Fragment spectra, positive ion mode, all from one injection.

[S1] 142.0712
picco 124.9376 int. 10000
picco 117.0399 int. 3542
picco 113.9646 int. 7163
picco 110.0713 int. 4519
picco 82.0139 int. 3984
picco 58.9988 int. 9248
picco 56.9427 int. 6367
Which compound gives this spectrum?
Likely inorganic or metal-containing ion. A better scan would help confirm this. Elutes at 0.4 min. Energy setting: 40.

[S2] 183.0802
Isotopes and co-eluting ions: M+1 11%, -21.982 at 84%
picco 183.0804 int. 2189 <precursor>
picco 159.9682 int. 282
picco 141.9582 int. 655
picco 113.9637 int. 1957
picco 106.0370 int. 583
picco 105.0336 int. 10000 <C7H5O+>
picco 97.9693 int. 445
picco 95.0497 int. 490 <C6H7O+>
picco 77.0389 int. 603 <C6H5+>
picco 72.9375 int. 259
picco 56.9428 int. 476
picco 53.0390 int. 217
Annotation?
[M+H]+ of C13H10O; a weak lead is Benzophenone, O=C(c1ccccc1)c1ccccc1 or something close to it. Likely class: Benzene and substituted derivatives. Elutes at 0.4 min. Energy setting: 40.
Candidates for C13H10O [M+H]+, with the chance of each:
  Benzophenone, O=C(c1ccccc1)c1ccccc1 (0.46)
  something else (0.54)

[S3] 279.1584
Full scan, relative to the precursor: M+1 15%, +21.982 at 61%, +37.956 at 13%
picco 260.9633 int. 234
picco 240.9510 int. 226
picco 233.0175 int. 201
picco 192.9851 int. 222
picco 150.0277 int. 580
picco 149.0232 int. 10000 <C8H5O3+>
picco 121.0286 int. 226
picco 57.0704 int. 702 <C4H9+>
What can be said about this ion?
Ion C16H23O4+, likely [M+H]+ of C16H22O4; structure open. Elutes at 0.4 min. Energy setting: 40.
Candidates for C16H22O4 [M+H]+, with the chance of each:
  Dibutyl phthalate, CCCCOC(=O)c1ccccc1C(=O)OCCCC (0.30)
  Diisobutyl phthalate, CC(C)COC(=O)c1ccccc1C(=O)OCC(C)C (0.08)
  something else (0.62)

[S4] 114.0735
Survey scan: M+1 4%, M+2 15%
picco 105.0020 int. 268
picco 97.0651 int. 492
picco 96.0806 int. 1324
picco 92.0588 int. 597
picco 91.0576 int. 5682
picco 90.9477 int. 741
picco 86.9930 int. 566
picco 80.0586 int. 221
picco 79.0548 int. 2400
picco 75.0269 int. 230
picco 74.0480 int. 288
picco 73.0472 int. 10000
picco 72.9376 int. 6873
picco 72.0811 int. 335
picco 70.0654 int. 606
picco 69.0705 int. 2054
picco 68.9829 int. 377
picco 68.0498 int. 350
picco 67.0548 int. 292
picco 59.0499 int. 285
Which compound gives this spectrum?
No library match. No formula scored well. Elutes at 0.4 min. Energy setting: 40.

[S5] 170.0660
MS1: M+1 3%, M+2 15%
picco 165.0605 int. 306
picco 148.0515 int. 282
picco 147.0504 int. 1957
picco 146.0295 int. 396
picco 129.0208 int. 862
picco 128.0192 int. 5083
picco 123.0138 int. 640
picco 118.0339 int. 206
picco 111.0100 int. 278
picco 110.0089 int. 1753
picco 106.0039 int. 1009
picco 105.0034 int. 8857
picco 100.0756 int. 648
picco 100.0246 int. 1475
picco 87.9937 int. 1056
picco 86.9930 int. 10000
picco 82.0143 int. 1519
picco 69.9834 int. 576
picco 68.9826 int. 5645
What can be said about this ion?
Likely magnesium adduct ion: MgC6H12NO3+. Elutes at 0.4 min. Energy setting: 40.

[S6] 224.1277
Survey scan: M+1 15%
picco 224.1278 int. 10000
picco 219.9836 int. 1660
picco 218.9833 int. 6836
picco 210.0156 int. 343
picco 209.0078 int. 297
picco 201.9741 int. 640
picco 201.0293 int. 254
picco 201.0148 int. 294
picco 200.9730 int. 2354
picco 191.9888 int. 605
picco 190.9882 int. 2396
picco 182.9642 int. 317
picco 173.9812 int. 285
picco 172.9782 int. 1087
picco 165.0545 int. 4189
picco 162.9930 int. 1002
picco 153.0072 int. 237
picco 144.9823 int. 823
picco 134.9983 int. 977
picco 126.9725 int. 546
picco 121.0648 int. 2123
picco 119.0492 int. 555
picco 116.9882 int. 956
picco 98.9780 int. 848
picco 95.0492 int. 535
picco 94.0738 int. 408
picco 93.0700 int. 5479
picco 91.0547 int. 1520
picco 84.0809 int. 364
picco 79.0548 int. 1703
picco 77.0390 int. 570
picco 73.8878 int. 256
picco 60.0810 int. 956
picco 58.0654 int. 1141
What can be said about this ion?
Ion formula probably C12H18NO3+. Elutes at 0.4 min. Energy setting: 40.

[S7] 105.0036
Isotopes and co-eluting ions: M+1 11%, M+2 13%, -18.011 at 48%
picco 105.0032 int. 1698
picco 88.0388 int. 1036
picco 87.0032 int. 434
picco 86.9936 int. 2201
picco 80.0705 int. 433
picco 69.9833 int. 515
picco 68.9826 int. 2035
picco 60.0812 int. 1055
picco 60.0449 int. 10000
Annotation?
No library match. No formula scored well. Losses from the precursor: H2O to 86.9936, 2 H2O to 68.9826. Elutes at 0.4 min. Energy setting: 40.

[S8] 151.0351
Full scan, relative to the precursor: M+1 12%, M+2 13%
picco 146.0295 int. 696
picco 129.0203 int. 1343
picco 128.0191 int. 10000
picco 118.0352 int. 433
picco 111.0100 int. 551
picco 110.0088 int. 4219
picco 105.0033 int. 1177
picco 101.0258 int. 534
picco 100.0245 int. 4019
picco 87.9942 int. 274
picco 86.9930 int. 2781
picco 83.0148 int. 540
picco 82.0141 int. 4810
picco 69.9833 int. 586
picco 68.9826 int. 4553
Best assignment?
Likely magnesium adduct ion: MgC5H7N2O2+. Elutes at 0.4 min. Energy setting: 40.

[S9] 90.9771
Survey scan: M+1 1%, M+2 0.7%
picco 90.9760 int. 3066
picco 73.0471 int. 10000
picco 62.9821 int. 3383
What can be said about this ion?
Likely siloxane background ion. A better scan would help confirm this. Elutes at 0.4 min. Energy setting: 40.

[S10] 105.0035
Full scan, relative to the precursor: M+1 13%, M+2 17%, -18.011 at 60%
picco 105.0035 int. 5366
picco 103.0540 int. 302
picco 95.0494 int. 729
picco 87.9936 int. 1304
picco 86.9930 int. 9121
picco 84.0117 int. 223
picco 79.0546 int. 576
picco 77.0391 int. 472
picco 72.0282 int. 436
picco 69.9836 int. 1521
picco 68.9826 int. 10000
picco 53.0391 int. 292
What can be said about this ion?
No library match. No formula scored well. Losses from the precursor: H2O to 86.9930, 2 H2O to 68.9826. Elutes at 0.4 min. Energy setting: 40.

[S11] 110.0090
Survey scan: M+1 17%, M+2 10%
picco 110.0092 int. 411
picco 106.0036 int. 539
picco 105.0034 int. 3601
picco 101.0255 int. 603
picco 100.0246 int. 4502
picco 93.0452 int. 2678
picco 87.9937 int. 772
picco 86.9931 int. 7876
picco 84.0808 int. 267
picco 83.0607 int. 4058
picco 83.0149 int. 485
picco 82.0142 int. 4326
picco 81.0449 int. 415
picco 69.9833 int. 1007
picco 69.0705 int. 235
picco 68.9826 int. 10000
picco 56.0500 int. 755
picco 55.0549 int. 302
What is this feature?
Likely magnesium adduct ion: MgC3H4NO2+. Elutes at 0.4 min. Energy setting: 40.

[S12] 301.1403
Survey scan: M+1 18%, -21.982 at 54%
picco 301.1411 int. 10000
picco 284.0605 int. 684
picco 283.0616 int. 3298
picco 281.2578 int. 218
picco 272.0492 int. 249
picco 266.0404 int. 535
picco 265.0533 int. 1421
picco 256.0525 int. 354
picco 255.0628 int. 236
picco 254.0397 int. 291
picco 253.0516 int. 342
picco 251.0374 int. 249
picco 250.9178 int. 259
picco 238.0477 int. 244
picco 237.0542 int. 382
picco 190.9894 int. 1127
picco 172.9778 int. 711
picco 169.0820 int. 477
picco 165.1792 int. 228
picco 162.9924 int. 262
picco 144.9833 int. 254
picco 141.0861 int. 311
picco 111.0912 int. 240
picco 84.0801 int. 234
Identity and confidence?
Ion formula C16H22NaO4+; adduct and structure open. This ion alone may not settle the call. Elutes at 0.4 min. Energy setting: 40.

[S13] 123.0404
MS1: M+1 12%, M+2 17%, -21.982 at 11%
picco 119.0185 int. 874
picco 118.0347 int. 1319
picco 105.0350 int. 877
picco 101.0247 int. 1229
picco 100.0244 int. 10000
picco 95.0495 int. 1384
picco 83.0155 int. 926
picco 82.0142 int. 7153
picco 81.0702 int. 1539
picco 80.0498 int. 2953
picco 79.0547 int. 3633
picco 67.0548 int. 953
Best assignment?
Likely magnesium adduct ion: MgC4H7N2O+. Elutes at 0.4 min. Energy setting: 40.

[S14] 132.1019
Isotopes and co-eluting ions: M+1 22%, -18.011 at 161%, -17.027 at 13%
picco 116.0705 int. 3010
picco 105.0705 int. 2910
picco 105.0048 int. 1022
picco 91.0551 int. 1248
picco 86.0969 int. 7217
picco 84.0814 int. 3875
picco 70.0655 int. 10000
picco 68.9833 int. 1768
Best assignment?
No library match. No formula scored well. Losses from the precursor: CH2O2 to 86.0969. Small ions: 116.0705 C5H10NO2+, 86.0969 C5H12N+, 84.0814 C5H10N+, 70.0655 C4H8N+. Possible markers: 86.0969 (leucine or isoleucine immonium), 84.0814 (lysine or pipecolate immonium), 70.0655 (proline immonium). Elutes at 0.4 min. Energy setting: 40.

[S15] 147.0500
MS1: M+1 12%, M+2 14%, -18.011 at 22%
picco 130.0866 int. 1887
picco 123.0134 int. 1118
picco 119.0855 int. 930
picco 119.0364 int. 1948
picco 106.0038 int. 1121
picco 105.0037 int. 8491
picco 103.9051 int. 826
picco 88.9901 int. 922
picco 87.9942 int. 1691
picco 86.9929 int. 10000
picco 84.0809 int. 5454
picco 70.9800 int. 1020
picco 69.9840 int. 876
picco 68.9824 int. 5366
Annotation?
Likely magnesium adduct ion: MgC4H11O4+. Elutes at 0.4 min. Energy setting: 40.

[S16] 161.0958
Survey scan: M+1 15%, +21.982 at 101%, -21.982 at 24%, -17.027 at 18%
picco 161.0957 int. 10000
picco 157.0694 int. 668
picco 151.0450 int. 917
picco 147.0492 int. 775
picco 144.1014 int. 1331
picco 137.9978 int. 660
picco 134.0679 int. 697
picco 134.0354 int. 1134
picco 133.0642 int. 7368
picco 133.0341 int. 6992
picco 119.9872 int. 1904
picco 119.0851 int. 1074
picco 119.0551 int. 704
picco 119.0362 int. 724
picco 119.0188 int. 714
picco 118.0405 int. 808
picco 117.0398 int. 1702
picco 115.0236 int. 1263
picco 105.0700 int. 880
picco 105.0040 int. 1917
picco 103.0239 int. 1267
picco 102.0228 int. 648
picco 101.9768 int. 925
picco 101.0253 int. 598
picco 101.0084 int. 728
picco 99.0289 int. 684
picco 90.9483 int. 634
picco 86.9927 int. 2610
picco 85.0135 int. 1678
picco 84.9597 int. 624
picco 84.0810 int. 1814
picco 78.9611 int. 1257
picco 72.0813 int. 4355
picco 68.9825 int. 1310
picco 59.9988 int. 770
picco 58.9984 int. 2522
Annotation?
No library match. No formula scored well. Losses from the precursor: C2H4 to 133.0642, C2H2O to 119.0851. Small ions: 119.0851 C9H11+, 105.0700 C8H9+, 84.0810 C5H10N+. Possible markers: 84.0810 (lysine or pipecolate immonium). Elutes at 0.4 min. Energy setting: 40.

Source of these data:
Species: Homo sapiens
MS platform: Thermo Q Exactive HF-X Orbitrap
This injection: genotype: ESRP1 knockdown (shRNA); strain: SNU-668 Erastin-resistant; method: positive ion mode; material: gastric cancer cells; chromatography: Reversed phase; ACQUITY UPLC HSS T3 (100 x 2.1 mm, 1.8 µm); sample source: siESRP1_6
Project: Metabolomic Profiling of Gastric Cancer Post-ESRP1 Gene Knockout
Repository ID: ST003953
